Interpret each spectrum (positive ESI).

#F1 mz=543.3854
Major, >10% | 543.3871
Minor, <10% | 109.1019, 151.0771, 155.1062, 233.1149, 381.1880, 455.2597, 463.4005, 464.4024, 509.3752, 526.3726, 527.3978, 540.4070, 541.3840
Best ion formula, uncertain: C28H56NaO8+. This ion alone may not settle the call. Retention 7.9 min.

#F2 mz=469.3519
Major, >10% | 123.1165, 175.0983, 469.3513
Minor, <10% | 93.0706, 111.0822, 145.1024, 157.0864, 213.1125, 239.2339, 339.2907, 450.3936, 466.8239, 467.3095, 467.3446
Low-mass fragments fit 157.0864 C8H13O3+, 123.1165 C9H15+, 93.0706 C7H9+. Retention 8.0 min.

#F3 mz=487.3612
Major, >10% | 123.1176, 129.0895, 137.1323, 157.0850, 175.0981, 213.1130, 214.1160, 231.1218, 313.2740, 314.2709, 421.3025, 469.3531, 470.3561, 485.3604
Neutral losses: H2O to 469.3531. Low-mass fragments fit 137.1323 C10H17+, 123.1176 C9H15+. Retention 8.0 min.

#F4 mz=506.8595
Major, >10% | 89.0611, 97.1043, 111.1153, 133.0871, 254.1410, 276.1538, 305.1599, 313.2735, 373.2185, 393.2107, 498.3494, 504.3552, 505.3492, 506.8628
Unassigned. Retention 8.1 min.

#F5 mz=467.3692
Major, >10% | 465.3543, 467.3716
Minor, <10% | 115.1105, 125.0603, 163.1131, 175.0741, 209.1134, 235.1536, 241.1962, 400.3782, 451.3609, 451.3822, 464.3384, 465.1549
Best ion formula, uncertain: C26H52NaO5+. This ion alone may not settle the call. Retention 8.4 min.

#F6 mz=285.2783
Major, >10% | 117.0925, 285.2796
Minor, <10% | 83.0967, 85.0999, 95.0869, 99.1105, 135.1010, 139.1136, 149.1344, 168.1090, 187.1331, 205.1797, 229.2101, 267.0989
Best ion formula, uncertain: C18H37O2+. Retention 8.5 min.

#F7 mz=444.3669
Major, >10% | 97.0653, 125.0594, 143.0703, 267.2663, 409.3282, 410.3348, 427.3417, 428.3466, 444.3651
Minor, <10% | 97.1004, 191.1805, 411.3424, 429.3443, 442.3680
Best ion formula, uncertain: C25H50NO5+. This scan alone may not settle the call. Retention 8.6 min.
Annotated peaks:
  m/z 97.0653 C6H9O+
  m/z 97.1004 C7H13+
  m/z 125.0594 C7H9O2+
  m/z 143.0703 C7H11O3+
  m/z 191.1805 C14H23+
  m/z 427.3417 C25H47O5+
  m/z 444.3651 C25H50NO5+ (precursor)

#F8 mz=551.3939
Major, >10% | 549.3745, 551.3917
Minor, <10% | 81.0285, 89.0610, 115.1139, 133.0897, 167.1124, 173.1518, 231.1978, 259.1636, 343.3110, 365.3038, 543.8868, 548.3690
Best ion formula, uncertain: C32H55O7+. This scan alone may not settle the call. Retention 8.6 min.

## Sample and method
Organism listed for the study: Homo sapiens
Instrument: maXis
Preparation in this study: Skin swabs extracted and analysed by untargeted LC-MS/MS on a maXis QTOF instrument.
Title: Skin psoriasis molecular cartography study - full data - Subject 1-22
Keywords: Skin, Psoriasis
Accession: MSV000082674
